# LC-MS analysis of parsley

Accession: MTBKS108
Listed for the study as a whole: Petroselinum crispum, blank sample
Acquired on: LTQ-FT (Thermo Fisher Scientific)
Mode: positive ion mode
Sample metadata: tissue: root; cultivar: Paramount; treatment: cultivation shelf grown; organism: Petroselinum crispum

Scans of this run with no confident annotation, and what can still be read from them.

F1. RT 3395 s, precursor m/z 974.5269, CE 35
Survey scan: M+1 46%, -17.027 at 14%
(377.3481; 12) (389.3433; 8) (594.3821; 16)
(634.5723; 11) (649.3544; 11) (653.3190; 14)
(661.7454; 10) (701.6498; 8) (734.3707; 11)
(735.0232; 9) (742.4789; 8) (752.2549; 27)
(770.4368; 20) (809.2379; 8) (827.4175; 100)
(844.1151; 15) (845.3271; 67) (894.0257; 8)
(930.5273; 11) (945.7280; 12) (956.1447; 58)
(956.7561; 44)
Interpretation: Tentative composition C48H80NO19+. This scan alone may not settle the call. Much of the strong signal is not assigned to this ion.

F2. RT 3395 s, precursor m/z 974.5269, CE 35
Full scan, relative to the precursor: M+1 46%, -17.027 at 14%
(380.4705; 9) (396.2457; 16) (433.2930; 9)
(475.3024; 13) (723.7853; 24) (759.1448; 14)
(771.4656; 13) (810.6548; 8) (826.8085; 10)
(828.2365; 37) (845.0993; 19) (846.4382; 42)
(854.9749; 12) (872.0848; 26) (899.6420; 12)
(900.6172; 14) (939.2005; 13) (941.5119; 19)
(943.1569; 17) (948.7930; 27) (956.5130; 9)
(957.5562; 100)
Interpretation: Tentative composition C48H80NO19+. This scan alone may not settle the call. Much of the strong signal is not assigned to this ion.

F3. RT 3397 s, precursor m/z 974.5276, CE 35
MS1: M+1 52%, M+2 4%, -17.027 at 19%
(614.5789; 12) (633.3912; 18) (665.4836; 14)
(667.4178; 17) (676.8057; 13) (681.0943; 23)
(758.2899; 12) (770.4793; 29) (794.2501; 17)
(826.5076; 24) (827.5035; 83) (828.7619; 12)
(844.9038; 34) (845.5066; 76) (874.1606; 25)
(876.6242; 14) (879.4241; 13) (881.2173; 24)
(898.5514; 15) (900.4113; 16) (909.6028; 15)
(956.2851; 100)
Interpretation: Tentative composition C48H80NO19+. This scan alone may not settle the call. Much of the strong signal is not assigned to this ion.

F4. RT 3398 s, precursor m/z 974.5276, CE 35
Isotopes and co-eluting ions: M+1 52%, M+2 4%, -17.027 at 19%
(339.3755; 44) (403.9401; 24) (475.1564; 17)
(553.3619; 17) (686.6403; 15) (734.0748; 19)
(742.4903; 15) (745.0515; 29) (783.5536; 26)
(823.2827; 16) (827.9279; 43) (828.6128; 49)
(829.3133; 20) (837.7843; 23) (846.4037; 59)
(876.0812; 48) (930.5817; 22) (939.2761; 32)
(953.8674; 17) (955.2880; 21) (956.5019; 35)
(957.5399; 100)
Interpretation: Tentative composition C48H80NO19+. This scan alone may not settle the call. Much of the strong signal is not assigned to this ion.

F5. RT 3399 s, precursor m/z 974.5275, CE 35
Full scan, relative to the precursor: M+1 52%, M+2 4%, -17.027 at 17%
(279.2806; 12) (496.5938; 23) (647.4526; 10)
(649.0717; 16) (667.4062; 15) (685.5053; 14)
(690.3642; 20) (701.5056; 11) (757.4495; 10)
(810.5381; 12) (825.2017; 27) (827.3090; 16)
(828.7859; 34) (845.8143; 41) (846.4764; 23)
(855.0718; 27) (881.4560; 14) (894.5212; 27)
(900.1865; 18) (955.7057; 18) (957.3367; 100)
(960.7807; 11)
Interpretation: Tentative composition C48H80NO19+. This scan alone may not settle the call. Much of the strong signal is not assigned to this ion.

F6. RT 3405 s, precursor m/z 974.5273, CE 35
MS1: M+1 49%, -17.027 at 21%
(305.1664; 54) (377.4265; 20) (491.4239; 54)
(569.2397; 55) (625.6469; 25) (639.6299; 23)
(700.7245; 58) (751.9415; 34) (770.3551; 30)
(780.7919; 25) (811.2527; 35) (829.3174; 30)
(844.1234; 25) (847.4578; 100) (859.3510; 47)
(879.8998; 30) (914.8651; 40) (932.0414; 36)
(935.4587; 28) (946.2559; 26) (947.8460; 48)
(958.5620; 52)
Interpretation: Tentative composition C48H80NO19+. This scan alone may not settle the call. Much of the strong signal is not assigned to this ion.

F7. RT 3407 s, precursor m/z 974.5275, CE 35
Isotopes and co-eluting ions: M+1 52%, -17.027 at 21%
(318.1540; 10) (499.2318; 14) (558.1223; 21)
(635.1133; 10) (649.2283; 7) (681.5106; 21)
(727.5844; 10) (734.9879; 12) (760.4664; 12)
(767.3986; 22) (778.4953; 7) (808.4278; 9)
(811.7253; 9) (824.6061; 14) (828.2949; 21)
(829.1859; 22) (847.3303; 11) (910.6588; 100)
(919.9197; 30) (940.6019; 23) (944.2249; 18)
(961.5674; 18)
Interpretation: Tentative composition C48H80NO19+. This scan alone may not settle the call. Much of the strong signal is not assigned to this ion.

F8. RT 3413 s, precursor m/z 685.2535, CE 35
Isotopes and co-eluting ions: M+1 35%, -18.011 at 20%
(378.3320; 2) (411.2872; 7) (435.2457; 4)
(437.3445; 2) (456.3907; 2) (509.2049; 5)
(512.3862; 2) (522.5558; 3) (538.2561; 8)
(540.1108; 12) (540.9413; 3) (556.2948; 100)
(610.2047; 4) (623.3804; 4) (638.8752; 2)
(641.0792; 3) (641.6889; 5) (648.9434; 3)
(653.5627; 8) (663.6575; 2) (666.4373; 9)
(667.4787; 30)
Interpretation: Tentative formulas, best first: C36H40F3N2O6S+, score 0.99. The first would be C36H39F3N2O6S as [M+H]+. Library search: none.
